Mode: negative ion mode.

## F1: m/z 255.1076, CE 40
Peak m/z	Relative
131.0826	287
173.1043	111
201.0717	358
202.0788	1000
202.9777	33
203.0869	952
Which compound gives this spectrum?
Low-mass fragments fit 173.1043 C6H13N4O2-, 131.0826 C5H11N2O2-. No formula scored well. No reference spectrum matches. The spectrum may be mixed. tR 7.5 min.

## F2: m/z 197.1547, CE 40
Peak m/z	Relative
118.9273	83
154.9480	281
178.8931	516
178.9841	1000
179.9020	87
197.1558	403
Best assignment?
Best ion formula, uncertain: C12H21O2-. Some main peaks are unassigned, so the spectrum may be mixed. The spectrum may be mixed. tR 7.5 min.

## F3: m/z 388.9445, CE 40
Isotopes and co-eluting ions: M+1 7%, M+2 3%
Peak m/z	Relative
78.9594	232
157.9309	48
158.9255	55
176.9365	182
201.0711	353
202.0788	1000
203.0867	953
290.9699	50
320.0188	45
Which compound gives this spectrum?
Best ion formula, uncertain: C5H12O14P3-. Some main peaks are unassigned, so the spectrum may be mixed. tR 7.4 min.

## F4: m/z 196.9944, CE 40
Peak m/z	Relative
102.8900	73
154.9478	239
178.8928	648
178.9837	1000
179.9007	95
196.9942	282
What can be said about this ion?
Reads as inorganic or metal-containing ion. (p = 0.80) The spectrum may be mixed. tR 7.4 min.

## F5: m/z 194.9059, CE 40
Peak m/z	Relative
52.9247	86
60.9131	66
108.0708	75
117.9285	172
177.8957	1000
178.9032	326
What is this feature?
Reads as inorganic or metal-containing ion. (p = 0.80). tR 7.4 min.

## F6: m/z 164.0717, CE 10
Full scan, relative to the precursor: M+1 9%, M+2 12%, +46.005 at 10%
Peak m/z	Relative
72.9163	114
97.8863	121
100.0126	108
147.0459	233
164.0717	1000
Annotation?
Ion C9H10NO2-, likely [M-H]- of C9H11NO2; structure open. tR 7.4 min.

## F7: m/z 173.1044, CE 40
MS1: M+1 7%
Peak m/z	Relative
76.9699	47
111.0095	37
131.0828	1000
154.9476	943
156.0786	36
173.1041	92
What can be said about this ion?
[M-H]- of C6H14N4O2, probably Arginine, NC(N)=NCCCC(N)C(=O)O. (p = 0.79). tR 7.4 min.
Possible structures for C6H14N4O2 [M-H]- (probability): 0.79 Arginine, NC(N)=NCCCC(N)C(=O)O; 0.21 other
Assigned peaks: 173.1041 precursor; 131.0828 C5H11N2O2-

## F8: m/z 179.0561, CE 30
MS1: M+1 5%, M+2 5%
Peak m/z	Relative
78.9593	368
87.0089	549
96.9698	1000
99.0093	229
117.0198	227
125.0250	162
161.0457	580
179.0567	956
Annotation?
Ion formula C6H11O6-; adduct and structure open. (p = 1.00). tR 7.4 min.
Assigned peaks: 179.0567 precursor; 161.0457 C6H9O5-; 125.0250 C6H5O3-; 117.0198 C4H5O4-; 99.0093 C4H3O3-; 87.0089 C3H3O3-

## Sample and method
MS platform: Thermo Orbitrap Exploris 120
Preparation in this study: Cells extracted with cold 80% methanol, sonicated, dried and reconstituted. HILIC (Z-HILIC) LC with Orbitrap Exploris 120, negative ESI, full scan m/z 70-1050 at 120000 resolution, data-dependent MS2.
Run type: pooled QC
Sample metadata: material: Tumor cells; chromatography: HILIC; Atlantis Premier BEH Z-HILIC Column (2.1 × 100 mm, 1.7 μm)
Dataset: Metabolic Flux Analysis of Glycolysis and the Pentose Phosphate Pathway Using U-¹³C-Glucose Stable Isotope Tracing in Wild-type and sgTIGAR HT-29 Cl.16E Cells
